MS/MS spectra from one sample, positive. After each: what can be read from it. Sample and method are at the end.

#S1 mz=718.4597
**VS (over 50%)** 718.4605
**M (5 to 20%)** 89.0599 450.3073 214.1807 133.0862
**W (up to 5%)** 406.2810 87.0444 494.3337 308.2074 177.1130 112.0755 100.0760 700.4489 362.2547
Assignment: Best ion formula, uncertain: C33H68NO15+. The call may need more than this one scan. Estimated probability 0.57. Retention 5.5 min.
Peaks:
- 718.4605 C33H68NO15+ precursor
- 700.4489 C33H66NO14+
- 494.3337 C24H48NO9+
- 450.3073 C22H44NO8+
- 406.2810 C20H40NO7+
- 362.2547 C18H36NO6+
- 308.2074 C14H30NO6+
- 214.1807 C12H24NO2+
- 89.0599 C4H9O2+
- 87.0444 C4H7O2+

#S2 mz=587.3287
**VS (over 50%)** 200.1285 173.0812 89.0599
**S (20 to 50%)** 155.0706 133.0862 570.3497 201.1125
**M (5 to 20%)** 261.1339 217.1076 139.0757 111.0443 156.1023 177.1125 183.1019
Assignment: C26H51O14+; most likely C26H50O14 as [M+H]+. No structure assigned. Estimated probability 0.91. Retention 5.4 min.
Candidates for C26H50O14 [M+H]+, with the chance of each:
- O=C(CCCCC(=O)OCCOCCOCCOCCOCCO)OCCOCCOCCOCCOCCO (in silico): 0.05
- O=C(CCCCC(=O)OCCOCCOCCOCCOCCOCCO)OCCOCCOCCOCCO (in silico): 0.04
- O=C(O)CCCCC(=O)OCCOCCOCCOCCOCCOCCOCCOCCOCCOCCO: 0.04
- none of these: 0.87
Peaks:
- 261.1339 C12H21O6+
- 217.1076 C10H17O5+
- 201.1125 C10H17O4+
- 183.1019 C10H15O3+
- 173.0812 C8H13O4+
- 155.0706 C8H11O3+
- 139.0757 C8H11O2+
- 111.0443 C6H7O2+
- 89.0599 C4H9O2+

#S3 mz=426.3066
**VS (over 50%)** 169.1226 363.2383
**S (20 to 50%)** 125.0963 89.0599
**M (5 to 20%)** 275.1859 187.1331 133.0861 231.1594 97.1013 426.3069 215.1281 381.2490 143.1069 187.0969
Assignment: C20H44NO8+; most likely C20H40O8 as [M+NH4]+. No structure assigned. Estimated probability 0.89. Retention 6.1 min.
Peaks:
- 426.3069 C20H44NO8+ precursor
- 381.2490 C18H37O8+
- 363.2383 C18H35O7+
- 231.1594 C12H23O4+
- 215.1281 C11H19O4+
- 187.1331 C10H19O3+
- 187.0969 C9H15O4+
- 169.1226 C10H17O2+
- 143.1069 C8H15O2+
- 125.0963 C8H13O+
- 97.1013 C7H13+
- 89.0599 C4H9O2+

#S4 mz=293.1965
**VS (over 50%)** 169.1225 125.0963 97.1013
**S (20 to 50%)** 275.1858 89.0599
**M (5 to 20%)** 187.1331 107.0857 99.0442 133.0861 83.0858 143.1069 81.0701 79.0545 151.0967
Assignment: C14H29O6+; most likely C14H28O6 as [M+H]+. No structure assigned. Class: Fatty Acyls. Estimated probability 0.99. Retention 5.7 min.
Peaks:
- 275.1858 C14H27O5+
- 187.1331 C10H19O3+
- 151.0967 C6H15O4+
- 143.1069 C8H15O2+
- 125.0963 C8H13O+
- 107.0857 C8H11+
- 99.0442 C5H7O2+
- 97.1013 C7H13+
- 89.0599 C4H9O2+
- 83.0858 C6H11+
- 81.0701 C6H9+
- 79.0545 C6H7+

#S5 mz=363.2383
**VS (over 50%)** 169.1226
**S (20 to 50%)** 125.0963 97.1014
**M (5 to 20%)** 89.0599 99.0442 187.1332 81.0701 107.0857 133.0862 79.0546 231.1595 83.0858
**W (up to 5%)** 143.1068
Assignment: C18H35O7+; most likely C18H34O7 as [M+H]+. No structure assigned. Estimated probability 0.85. Retention 6.1 min.
Candidates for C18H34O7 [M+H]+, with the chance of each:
- O=C1CCCCCCCOCCOCCOCCOCCOCCO1 (in silico): 0.12
- none of these: 0.88
Peaks:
- 231.1595 C12H23O4+
- 187.1332 C10H19O3+
- 169.1226 C10H17O2+
- 143.1068 C8H15O2+
- 125.0963 C8H13O+
- 107.0857 C8H11+
- 99.0442 C5H7O2+
- 97.1014 C7H13+
- 89.0599 C4H9O2+
- 83.0858 C6H11+
- 81.0701 C6H9+
- 79.0546 C6H7+

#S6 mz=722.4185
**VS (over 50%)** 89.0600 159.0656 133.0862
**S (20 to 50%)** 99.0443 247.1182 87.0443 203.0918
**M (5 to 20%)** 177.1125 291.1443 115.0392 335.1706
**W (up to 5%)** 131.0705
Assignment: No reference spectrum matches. Formula candidates: C31H64NO17+, score 0.66. The first would be C31H60O17 as [M+NH4]+. If C31H64NO17+: fragments: 335.1706 C15H27O8+, 291.1443 C13H23O7+, 247.1182 C11H19O6+, 203.0918 C9H15O5+, 159.0656 C7H11O4+, 131.0705 C6H11O3+, 115.0392 C5H7O3+, 99.0443 C5H7O2+, 89.0600 C4H9O2+, 87.0443 C4H7O2+. Retention 5.4 min.

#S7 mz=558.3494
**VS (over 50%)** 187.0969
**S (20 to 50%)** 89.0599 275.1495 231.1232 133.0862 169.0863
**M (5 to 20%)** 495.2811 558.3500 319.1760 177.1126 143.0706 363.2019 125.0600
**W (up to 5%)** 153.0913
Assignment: C25H52NO12+; most likely C25H48O12 as [M+NH4]+. No structure assigned. Estimated probability 0.82. Retention 5.6 min.
Peaks:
- 558.3500 C25H52NO12+ precursor
- 495.2811 C23H43O11+
- 275.1495 C13H23O6+
- 231.1232 C11H19O5+
- 187.0969 C9H15O4+
- 169.0863 C9H13O3+
- 153.0913 C9H13O2+
- 143.0706 C7H11O3+
- 125.0600 C7H9O2+
- 89.0599 C4H9O2+

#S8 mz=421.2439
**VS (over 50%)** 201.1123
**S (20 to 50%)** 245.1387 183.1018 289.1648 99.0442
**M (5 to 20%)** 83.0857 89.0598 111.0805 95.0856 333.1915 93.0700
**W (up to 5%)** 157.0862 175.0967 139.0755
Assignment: C20H37O9+; most likely C20H36O9 as [M+H]+. No structure assigned. Estimated probability 0.81. Retention 5.8 min.
Candidates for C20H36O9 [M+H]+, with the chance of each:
- O=C1CCCCCCC(=O)OCCOCCOCCOCCOCCOCCO1 (in silico): 0.13
- none of these: 0.87
Peaks:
- 333.1915 C16H29O7+
- 289.1648 C14H25O6+
- 245.1387 C12H21O5+
- 201.1123 C10H17O4+
- 183.1018 C10H15O3+
- 175.0967 C8H15O4+
- 157.0862 C8H13O3+
- 139.0755 C8H11O2+
- 111.0805 C7H11O+
- 99.0442 C5H7O2+
- 95.0856 C7H11+
- 93.0700 C7H9+
- 89.0598 C4H9O2+
- 83.0857 C6H11+

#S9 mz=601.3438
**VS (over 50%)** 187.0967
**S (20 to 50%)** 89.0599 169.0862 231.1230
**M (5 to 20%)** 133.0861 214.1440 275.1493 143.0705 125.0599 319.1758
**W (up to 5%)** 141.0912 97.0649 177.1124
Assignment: Best ion formula, uncertain: C27H53O14+. Estimated probability 0.56. Retention 5.8 min.
Peaks:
- 319.1758 C15H27O7+
- 275.1493 C13H23O6+
- 231.1230 C11H19O5+
- 187.0967 C9H15O4+
- 169.0862 C9H13O3+
- 143.0705 C7H11O3+
- 141.0912 C8H13O2+
- 125.0599 C7H9O2+
- 97.0649 C6H9O+
- 89.0599 C4H9O2+

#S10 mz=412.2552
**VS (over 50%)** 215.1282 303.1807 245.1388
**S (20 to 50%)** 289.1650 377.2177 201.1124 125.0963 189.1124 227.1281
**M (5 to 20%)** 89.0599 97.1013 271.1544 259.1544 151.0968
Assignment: C18H38NO9+; most likely C18H34O9 as [M+NH4]+. No structure assigned. Estimated probability 0.87. Retention 5.6 min.
Candidates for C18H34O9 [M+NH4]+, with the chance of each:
- O=C(CCCCCCCC(=O)OCC(O)CO)OCCOCCOCCO (in silico): 0.14
- none of these: 0.86
Peaks:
- 377.2177 C18H33O8+
- 303.1807 C15H27O6+
- 215.1282 C11H19O4+
- 201.1124 C10H17O4+
- 189.1124 C9H17O4+
- 151.0968 C6H15O4+
- 125.0963 C8H13O+
- 97.1013 C7H13+
- 89.0599 C4H9O2+

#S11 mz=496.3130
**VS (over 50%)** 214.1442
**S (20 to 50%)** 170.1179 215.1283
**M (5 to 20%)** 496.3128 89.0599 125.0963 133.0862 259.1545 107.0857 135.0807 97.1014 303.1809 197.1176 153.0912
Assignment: C23H46NO10+; most likely C23H45NO10 as [M+H]+. No structure assigned. Estimated probability 0.81. Retention 5.7 min.
Candidates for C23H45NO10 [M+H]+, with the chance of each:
- NC(=O)CCCCCCCC(=O)OCCOCCOCCOCCOCCOCCOCCO (in silico): 0.13
- none of these: 0.87
Peaks:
- 496.3128 C23H46NO10+ precursor
- 303.1809 C15H27O6+
- 259.1545 C13H23O5+
- 215.1283 C11H19O4+
- 214.1442 C11H20NO3+
- 197.1176 C11H17O3+
- 170.1179 C9H16NO2+
- 153.0912 C9H13O2+
- 135.0807 C9H11O+
- 125.0963 C8H13O+
- 107.0857 C8H11+
- 97.1014 C7H13+
- 89.0599 C4H9O2+

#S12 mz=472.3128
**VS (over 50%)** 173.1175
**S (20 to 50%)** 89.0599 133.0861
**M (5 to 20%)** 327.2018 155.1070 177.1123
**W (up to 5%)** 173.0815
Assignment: Best ion formula, uncertain: C21H46NO10+. Estimated probability 0.51. Retention 5.5 min.
Peaks:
- 327.2018 C14H31O8+
- 173.1175 C9H17O3+
- 173.0815 C8H13O4+
- 155.1070 C9H15O2+
- 89.0599 C4H9O2+

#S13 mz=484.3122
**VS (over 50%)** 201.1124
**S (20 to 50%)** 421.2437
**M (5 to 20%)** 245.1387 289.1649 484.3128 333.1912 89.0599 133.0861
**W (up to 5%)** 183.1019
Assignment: Best ion formula, uncertain: C22H46NO10+. Estimated probability 0.65. Retention 5.8 min.
Peaks:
- 484.3128 C22H46NO10+ precursor
- 421.2437 C20H37O9+
- 245.1387 C12H21O5+
- 201.1124 C10H17O4+
- 183.1019 C10H15O3+
- 89.0599 C4H9O2+

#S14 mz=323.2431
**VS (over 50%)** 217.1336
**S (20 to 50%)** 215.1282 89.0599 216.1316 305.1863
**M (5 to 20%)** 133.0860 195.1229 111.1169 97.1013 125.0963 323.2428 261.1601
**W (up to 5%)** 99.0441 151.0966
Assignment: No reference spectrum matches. Formula: undetermined. Low-mass fragments fit 111.1169 C8H15+, 97.1013 C7H13+, 89.0599 C4H9O2+. Retention 6.0 min.

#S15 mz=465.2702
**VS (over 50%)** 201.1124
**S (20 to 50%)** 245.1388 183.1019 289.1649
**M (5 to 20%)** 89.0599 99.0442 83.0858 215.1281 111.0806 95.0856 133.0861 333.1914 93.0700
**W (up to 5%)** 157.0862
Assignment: C22H41O10+; most likely C22H40O10 as [M+H]+. No structure assigned. Estimated probability 0.86. Retention 6.0 min.
Candidates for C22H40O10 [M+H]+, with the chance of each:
- O=C1CCCCCCC(=O)OCCOCCOCCOCCOCCOCCOCCO1 (in silico): 0.10
- none of these: 0.90
Peaks:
- 333.1914 C16H29O7+
- 289.1649 C14H25O6+
- 245.1388 C12H21O5+
- 215.1281 C11H19O4+
- 201.1124 C10H17O4+
- 183.1019 C10H15O3+
- 157.0862 C8H13O3+
- 111.0806 C7H11O+
- 99.0442 C5H7O2+
- 95.0856 C7H11+
- 93.0700 C7H9+
- 89.0599 C4H9O2+
- 83.0858 C6H11+

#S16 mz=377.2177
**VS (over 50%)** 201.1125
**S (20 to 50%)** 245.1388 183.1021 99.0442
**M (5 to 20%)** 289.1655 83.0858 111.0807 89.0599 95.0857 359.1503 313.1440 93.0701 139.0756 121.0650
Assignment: C18H33O8+; most likely C18H32O8 as [M+H]+. No structure assigned. Estimated probability 0.82. Retention 5.7 min.
Peaks:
- 289.1655 C14H25O6+
- 245.1388 C12H21O5+
- 201.1125 C10H17O4+
- 183.1021 C10H15O3+
- 139.0756 C8H11O2+
- 121.0650 C8H9O+
- 111.0807 C7H11O+
- 99.0442 C5H7O2+
- 95.0857 C7H11+
- 93.0701 C7H9+
- 89.0599 C4H9O2+
- 83.0858 C6H11+

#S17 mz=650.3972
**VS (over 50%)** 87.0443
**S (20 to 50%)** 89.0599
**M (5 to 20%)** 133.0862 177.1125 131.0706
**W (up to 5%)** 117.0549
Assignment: Likely CC(=O)OCCOCCOCCOCCOCCOCCOCCOCCOCCOCCOCCOCCOCCO (C28H56O15, [M+NH4]+). Class: Carboxylic acids and derivatives. Estimated probability 0.75. Retention 5.4 min.
Candidates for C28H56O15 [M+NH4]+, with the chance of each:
- CC(=O)OCCOCCOCCOCCOCCOCCOCCOCCOCCOCCOCCOCCOCCO: 0.75
- none of these: 0.25
Peaks:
- 131.0706 C6H11O3+
- 117.0549 C5H9O3+
- 89.0599 C4H9O2+
- 87.0443 C4H7O2+

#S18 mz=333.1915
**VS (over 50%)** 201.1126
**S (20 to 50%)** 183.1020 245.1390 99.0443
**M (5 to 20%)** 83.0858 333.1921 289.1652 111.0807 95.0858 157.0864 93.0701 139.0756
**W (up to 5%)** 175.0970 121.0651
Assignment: C16H29O7+; most likely C16H28O7 as [M+H]+. No structure assigned. Estimated probability 0.80. Retention 5.5 min.
Candidates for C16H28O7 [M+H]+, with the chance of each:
- O=C1CCCCCCC(=O)OCCOCCOCCOCCO1 (in silico): 0.19
- none of these: 0.81
Peaks:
- 333.1921 C16H29O7+ precursor
- 289.1652 C14H25O6+
- 245.1390 C12H21O5+
- 201.1126 C10H17O4+
- 183.1020 C10H15O3+
- 175.0970 C8H15O4+
- 157.0864 C8H13O3+
- 139.0756 C8H11O2+
- 121.0651 C8H9O+
- 111.0807 C7H11O+
- 99.0443 C5H7O2+
- 95.0858 C7H11+
- 93.0701 C7H9+
- 83.0858 C6H11+

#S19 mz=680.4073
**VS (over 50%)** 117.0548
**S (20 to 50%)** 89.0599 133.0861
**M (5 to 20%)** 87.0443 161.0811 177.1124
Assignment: [M+NH4]+ of C29H58O16; best candidate, uncertain: COC(=O)COCCOCCOCCOCCOCCOCCOCCOCCOCCOCCOCCOCCOCCO. Estimated probability 0.69. Retention 5.3 min.
Candidates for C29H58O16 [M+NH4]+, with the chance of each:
- COC(=O)COCCOCCOCCOCCOCCOCCOCCOCCOCCOCCOCCOCCOCCO: 0.69
- O=C(O)CCOCCOCCOCCOCCOCCOCCOCCOCCOCCOCCOCCOCCOCCO: 0.03
- none of these: 0.28
Peaks:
- 161.0811 C7H13O4+
- 117.0548 C5H9O3+
- 89.0599 C4H9O2+
- 87.0443 C4H7O2+

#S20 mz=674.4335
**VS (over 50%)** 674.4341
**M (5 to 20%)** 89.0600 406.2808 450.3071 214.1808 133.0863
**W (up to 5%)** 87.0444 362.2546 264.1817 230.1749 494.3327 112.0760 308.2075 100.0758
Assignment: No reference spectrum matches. Formula candidates: C31H64NO14+, score 0.76. If C31H64NO14+: assigned ions: 494.3327 C24H48NO9+, 450.3071 C22H44NO8+, 406.2808 C20H40NO7+, 362.2546 C18H36NO6+, 308.2075 C14H30NO6+, 264.1817 C12H26NO5+, 230.1749 C12H24NO3+, 214.1808 C12H24NO2+, 112.0760 C6H10NO+, 100.0758 C5H10NO+, 89.0600 C4H9O2+, 87.0444 C4H7O2+. Retention 5.4 min.

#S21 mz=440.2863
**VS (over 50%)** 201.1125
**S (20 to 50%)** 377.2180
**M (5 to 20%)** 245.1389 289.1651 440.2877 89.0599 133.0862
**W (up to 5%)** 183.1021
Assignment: C20H42NO9+; most likely C20H38O9 as [M+NH4]+. No structure assigned. Estimated probability 0.72. Retention 5.7 min.
Candidates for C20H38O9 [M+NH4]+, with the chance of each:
- CCOCCOCCOCCOCCOCCOC(=O)CCCCCCC(=O)O (in silico): 0.12
- CCOCCOCCOC(=O)CCCCCCC(=O)OCCOCCOCCO (in silico): 0.05
- none of these: 0.83
Peaks:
- 440.2877 C20H42NO9+ precursor
- 377.2180 C18H33O8+
- 201.1125 C10H17O4+
- 183.1021 C10H15O3+
- 89.0599 C4H9O2+

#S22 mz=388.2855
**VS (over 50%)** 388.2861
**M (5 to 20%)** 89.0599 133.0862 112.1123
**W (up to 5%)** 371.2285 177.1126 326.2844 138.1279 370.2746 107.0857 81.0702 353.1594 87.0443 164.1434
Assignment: Best ion formula, uncertain: C24H38NO3+. The call may need more than this one scan. Estimated probability 0.66. Retention 5.6 min.
Peaks:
- 388.2861 C24H38NO3+ precursor
- 370.2746 C24H36NO2+
- 326.2844 C23H36N+
- 164.1434 C11H18N+
- 138.1279 C9H16N+
- 112.1123 C7H14N+
- 107.0857 C8H11+
- 87.0443 C4H7O2+
- 81.0702 C6H9+

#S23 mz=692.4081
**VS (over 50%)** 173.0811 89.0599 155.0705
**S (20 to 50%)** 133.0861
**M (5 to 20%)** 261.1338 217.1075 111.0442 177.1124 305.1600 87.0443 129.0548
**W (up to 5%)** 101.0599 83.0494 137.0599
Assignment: [M+NH4]+ of C30H58O16; a weak lead is O=C(O)CCCCC(=O)OCCOCCOCCOCCOCCOCCOCCOCCOCCOCCOCCOCCO or something close to it. Estimated probability 0.51. Retention 5.6 min.
Candidates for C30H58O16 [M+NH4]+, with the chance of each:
- O=C(O)CCCCC(=O)OCCOCCOCCOCCOCCOCCOCCOCCOCCOCCOCCOCCO: 0.37
- none of these: 0.63
Peaks:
- 305.1600 C14H25O7+
- 261.1338 C12H21O6+
- 217.1075 C10H17O5+
- 173.0811 C8H13O4+
- 155.0705 C8H11O3+
- 137.0599 C8H9O2+
- 129.0548 C6H9O3+
- 111.0442 C6H7O2+
- 101.0599 C5H9O2+
- 89.0599 C4H9O2+
- 87.0443 C4H7O2+
- 83.0494 C5H7O+

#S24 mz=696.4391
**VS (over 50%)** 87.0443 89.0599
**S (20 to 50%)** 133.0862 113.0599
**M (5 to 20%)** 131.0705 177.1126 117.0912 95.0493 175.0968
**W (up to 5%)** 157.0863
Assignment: [M+NH4]+ of C30H62O16; best candidate, uncertain: HO-PEG15-OH, OCCOCCOCCOCCOCCOCCOCCOCCOCCOCCOCCOCCOCCOCCOCCO. Estimated probability 0.54. Retention 5.4 min.
Candidates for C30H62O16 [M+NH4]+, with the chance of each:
- HO-PEG15-OH, OCCOCCOCCOCCOCCOCCOCCOCCOCCOCCOCCOCCOCCOCCOCCO: 0.54
- COC(COCCOCCOCCOCCOCCOCCOCCOCCOCCOCCOCCOCCOCCO)OC (in silico): 0.03
- none of these: 0.43
Peaks:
- 175.0968 C8H15O4+
- 157.0863 C8H13O3+
- 131.0705 C6H11O3+
- 117.0912 C6H13O2+
- 113.0599 C6H9O2+
- 95.0493 C6H7O+
- 89.0599 C4H9O2+
- 87.0443 C4H7O2+

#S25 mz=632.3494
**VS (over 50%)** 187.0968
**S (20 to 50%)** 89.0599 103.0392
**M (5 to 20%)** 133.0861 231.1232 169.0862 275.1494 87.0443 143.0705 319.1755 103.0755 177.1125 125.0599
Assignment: Best ion formula, uncertain: C27H54NO15+. Estimated probability 0.56. Retention 5.9 min.
Peaks:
- 319.1755 C15H27O7+
- 275.1494 C13H23O6+
- 231.1232 C11H19O5+
- 187.0968 C9H15O4+
- 169.0862 C9H13O3+
- 143.0705 C7H11O3+
- 125.0599 C7H9O2+
- 103.0755 C5H11O2+
- 103.0392 C4H7O3+
- 89.0599 C4H9O2+
- 87.0443 C4H7O2+

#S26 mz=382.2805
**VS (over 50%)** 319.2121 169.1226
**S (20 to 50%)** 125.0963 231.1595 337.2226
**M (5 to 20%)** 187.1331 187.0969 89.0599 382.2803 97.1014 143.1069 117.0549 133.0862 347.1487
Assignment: C18H40NO7+; most likely C18H36O7 as [M+NH4]+. No structure assigned. Estimated probability 0.87. Retention 5.9 min.
Peaks:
- 382.2803 C18H40NO7+ precursor
- 337.2226 C16H33O7+
- 319.2121 C16H31O6+
- 187.1331 C10H19O3+
- 187.0969 C9H15O4+
- 169.1226 C10H17O2+
- 143.1069 C8H15O2+
- 125.0963 C8H13O+
- 117.0549 C5H9O3+
- 97.1014 C7H13+
- 89.0599 C4H9O2+

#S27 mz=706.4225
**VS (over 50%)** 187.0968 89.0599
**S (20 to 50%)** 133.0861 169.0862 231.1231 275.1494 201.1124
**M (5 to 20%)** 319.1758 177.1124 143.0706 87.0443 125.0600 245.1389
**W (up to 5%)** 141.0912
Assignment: C31H64NO16+; most likely C31H60O16 as [M+NH4]+. No structure assigned. Estimated probability 0.88. Retention 6.0 min.
Candidates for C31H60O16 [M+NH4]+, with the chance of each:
- O=C(O)CCCCCC(=O)OCCOCCOCCOCCOCCOCCOCCOCCOCCOCCOCCOCCO (in silico): 0.12
- O=C(CCCCCC(=O)OCCOCCOCCOCCOCCOCCO)OCCOCCOCCOCCOCCOCCO (in silico): 0.04
- none of these: 0.84
Peaks:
- 319.1758 C15H27O7+
- 275.1494 C13H23O6+
- 245.1389 C12H21O5+
- 231.1231 C11H19O5+
- 201.1124 C10H17O4+
- 187.0968 C9H15O4+
- 169.0862 C9H13O3+
- 143.0706 C7H11O3+
- 141.0912 C8H13O2+
- 125.0600 C7H9O2+
- 89.0599 C4H9O2+
- 87.0443 C4H7O2+

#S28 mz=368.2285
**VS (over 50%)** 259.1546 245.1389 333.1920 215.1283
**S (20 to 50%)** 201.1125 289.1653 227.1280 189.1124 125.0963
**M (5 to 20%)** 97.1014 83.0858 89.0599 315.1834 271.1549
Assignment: Best ion formula, uncertain: C16H34NO8+. Estimated probability 0.81. Retention 5.4 min.
Candidates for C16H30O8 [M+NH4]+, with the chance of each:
- O=C(O)CCCCCCCCC(=O)OCC(O)COCC(O)CO: 0.12
- none of these: 0.88
Peaks:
- 333.1920 C16H29O7+
- 289.1653 C14H25O6+
- 271.1549 C14H23O5+
- 259.1546 C13H23O5+
- 201.1125 C10H17O4+
- 189.1124 C9H17O4+
- 125.0963 C8H13O+
- 97.1014 C7H13+
- 89.0599 C4H9O2+
- 83.0858 C6H11+

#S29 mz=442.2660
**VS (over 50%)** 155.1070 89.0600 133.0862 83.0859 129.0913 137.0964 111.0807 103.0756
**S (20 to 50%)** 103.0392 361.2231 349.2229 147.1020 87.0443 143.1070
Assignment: C19H40NO10+; most likely C19H36O10 as [M+NH4]+. No structure assigned. This scan alone may not settle the call. Estimated probability 0.88. Retention 5.7 min.
Peaks:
- 361.2231 C18H33O7+
- 349.2229 C17H33O7+
- 155.1070 C9H15O2+
- 147.1020 C7H15O3+
- 143.1070 C8H15O2+
- 137.0964 C9H13O+
- 129.0913 C7H13O2+
- 111.0807 C7H11O+
- 103.0756 C5H11O2+
- 103.0392 C4H7O3+
- 89.0600 C4H9O2+
- 87.0443 C4H7O2+
- 83.0859 C6H11+

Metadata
Source given for the study: environmental samples
Instrument: Q Exactive
Run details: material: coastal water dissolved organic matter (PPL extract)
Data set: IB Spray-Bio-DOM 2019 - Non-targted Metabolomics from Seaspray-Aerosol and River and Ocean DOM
